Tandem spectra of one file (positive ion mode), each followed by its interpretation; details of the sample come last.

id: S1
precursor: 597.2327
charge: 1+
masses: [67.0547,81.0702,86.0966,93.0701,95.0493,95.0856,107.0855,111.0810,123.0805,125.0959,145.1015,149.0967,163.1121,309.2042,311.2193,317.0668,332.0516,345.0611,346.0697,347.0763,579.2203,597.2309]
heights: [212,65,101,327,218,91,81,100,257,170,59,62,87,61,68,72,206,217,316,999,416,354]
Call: Fragments with one fitting formula: 163.1121 C11H15O+, 149.0967 C10H13O+, 145.1015 C11H13+, 111.0810 C7H11O+, 107.0855 C8H11+, 95.0856 C7H11+, 93.0701 C7H9+, 86.0966 C5H12N+, 81.0702 C6H9+, 67.0547 C5H7+. RT 3.6 min.

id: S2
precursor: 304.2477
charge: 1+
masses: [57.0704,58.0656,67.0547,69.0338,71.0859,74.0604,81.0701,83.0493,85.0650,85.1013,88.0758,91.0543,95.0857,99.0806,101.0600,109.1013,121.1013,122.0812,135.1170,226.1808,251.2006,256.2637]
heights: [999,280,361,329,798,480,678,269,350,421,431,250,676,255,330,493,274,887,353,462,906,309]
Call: Ion formula probably C16H34NO4+. RT 3.6 min.
Peaks:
- m/z 251.2006 C16H27O2+ (loss of 2 H2O + NH3)
- m/z 226.1808 C13H24NO2+ (loss of C3H10O2)
- m/z 135.1170 C10H15+ (loss of C6H19NO4)
- m/z 122.0812 C4H12NO3+ (loss of C12H22O)
- m/z 121.1013 C9H13+ (loss of C7H21NO4)
- m/z 109.1013 C8H13+ (loss of C8H21NO4)
- m/z 101.0600 C5H9O2+
- m/z 99.0806 C6H11O+
- m/z 95.0857 C7H11+
- m/z 91.0543 C7H7+
- m/z 88.0758 C4H10NO+
- m/z 85.1013 C6H13+
- m/z 85.0650 C5H9O+
- m/z 83.0493 C5H7O+
- m/z 81.0701 C6H9+
- m/z 74.0604 C3H8NO+
- m/z 71.0859 C5H11+
- m/z 69.0338 C4H5O+
- m/z 67.0547 C5H7+
- m/z 58.0656 C3H8N+
- m/z 57.0704 C4H9+

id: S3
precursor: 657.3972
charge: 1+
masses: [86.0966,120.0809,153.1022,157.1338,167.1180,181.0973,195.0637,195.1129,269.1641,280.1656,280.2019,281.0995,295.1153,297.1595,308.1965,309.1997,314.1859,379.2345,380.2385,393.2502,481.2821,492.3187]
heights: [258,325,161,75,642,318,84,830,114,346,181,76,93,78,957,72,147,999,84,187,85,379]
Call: Ion formula probably C34H53N6O7+. RT 3.6 min.
Peaks:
- m/z 492.3187 C25H42N5O5+ (loss of C9H11NO2)
- m/z 481.2821 C27H37N4O4+ (loss of C7H16N2O3)
- m/z 393.2502 C20H33N4O4+
- m/z 379.2345 C19H31N4O4+
- m/z 314.1859 C18H24N3O2+
- m/z 308.1965 C16H26N3O3+
- m/z 297.1595 C18H21N2O2+
- m/z 295.1153 C11H15N6O4+
- m/z 281.0995 C10H13N6O4+
- m/z 280.2019 C15H26N3O2+
- m/z 280.1656 C14H22N3O3+
- m/z 269.1641 C17H21N2O+
- m/z 195.1129 C10H15N2O2+
- m/z 181.0973 C9H13N2O2+
- m/z 167.1180 C9H15N2O+
- m/z 157.1338 C8H17N2O+
- m/z 153.1022 C8H13N2O+
- m/z 120.0809 C8H10N+
- m/z 86.0966 C5H12N+

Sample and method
Source given for the study: environmental samples
Mass spectrometer: Q Exactive
Preparation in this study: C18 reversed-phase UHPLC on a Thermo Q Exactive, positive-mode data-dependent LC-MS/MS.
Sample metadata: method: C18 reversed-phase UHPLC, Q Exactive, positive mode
Title: EMP 500 Metabolomics
Keywords: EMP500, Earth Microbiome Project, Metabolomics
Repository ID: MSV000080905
